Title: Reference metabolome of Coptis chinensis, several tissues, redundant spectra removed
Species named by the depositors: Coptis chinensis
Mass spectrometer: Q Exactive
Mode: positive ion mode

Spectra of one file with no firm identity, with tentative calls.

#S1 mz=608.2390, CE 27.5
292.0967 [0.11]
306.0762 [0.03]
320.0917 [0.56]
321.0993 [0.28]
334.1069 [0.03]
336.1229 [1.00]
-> Tentative composition C35H34N3O7+. (p = 0.82).
Peaks:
  m/z 292.0967 C18H14NO3+
  m/z 320.0917 C19H14NO4+
  m/z 321.0993 C19H15NO4+•
  m/z 336.1229 C20H18NO4+

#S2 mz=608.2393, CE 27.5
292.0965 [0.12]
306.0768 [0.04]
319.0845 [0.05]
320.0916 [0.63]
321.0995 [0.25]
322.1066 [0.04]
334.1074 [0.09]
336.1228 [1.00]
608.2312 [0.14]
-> Tentative composition C35H34N3O7+. (p = 0.82).
Peaks:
  m/z 292.0965 C18H14NO3+
  m/z 320.0916 C19H14NO4+
  m/z 321.0995 C19H15NO4+•
  m/z 334.1074 C20H16NO4+
  m/z 336.1228 C20H18NO4+

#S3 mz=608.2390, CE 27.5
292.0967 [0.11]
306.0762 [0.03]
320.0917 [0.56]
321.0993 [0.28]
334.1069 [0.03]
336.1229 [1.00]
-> Tentative composition C35H34N3O7+. (p = 0.82).
Peaks:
  m/z 292.0967 C18H14NO3+
  m/z 320.0917 C19H14NO4+
  m/z 321.0993 C19H15NO4+•
  m/z 336.1229 C20H18NO4+

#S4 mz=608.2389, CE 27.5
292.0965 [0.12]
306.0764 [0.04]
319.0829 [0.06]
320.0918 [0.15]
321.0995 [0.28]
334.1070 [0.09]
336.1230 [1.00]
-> Tentative composition C35H34N3O7+. (p = 0.82).
Peaks:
  m/z 292.0965 C18H14NO3+
  m/z 306.0764 C18H12NO4+
  m/z 320.0918 C19H14NO4+
  m/z 321.0995 C19H15NO4+•
  m/z 334.1070 C20H16NO4+
  m/z 336.1230 C20H18NO4+

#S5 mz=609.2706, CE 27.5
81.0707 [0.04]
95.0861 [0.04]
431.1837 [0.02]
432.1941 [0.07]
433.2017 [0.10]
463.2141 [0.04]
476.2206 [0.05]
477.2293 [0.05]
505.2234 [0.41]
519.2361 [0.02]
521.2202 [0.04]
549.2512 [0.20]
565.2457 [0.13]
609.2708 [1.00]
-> Neutral losses: C2H4O2 to 549.2512, C5H8O4 to 477.2293. By mass alone: 95.0861 C7H11+. Formula: undetermined. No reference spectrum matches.

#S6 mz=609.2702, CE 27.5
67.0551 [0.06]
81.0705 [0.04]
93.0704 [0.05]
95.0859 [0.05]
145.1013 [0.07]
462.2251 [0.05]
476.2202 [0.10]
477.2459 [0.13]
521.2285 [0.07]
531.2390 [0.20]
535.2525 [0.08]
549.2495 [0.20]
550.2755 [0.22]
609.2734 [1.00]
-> Neutral losses: C2H4O2 to 549.2495. By mass alone: 145.1013 C11H13+, 95.0859 C7H11+, 93.0704 C7H9+, 81.0705 C6H9+. Formula: undetermined. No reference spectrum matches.

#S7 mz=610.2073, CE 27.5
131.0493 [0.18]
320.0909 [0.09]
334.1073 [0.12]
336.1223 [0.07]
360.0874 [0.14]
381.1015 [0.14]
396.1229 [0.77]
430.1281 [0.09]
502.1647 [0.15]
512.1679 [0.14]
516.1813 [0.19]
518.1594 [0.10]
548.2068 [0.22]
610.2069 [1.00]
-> Ranked ion formulas (unconfirmed): C27H36N3O11S+ (100% of fragment height). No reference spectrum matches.

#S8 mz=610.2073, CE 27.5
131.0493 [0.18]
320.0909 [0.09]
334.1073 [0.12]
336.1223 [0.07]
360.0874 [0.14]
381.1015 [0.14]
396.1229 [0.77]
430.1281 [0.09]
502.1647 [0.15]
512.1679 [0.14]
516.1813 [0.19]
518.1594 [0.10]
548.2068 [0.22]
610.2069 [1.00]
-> Ranked ion formulas (unconfirmed): C27H36N3O11S+ (100% of fragment height). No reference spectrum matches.
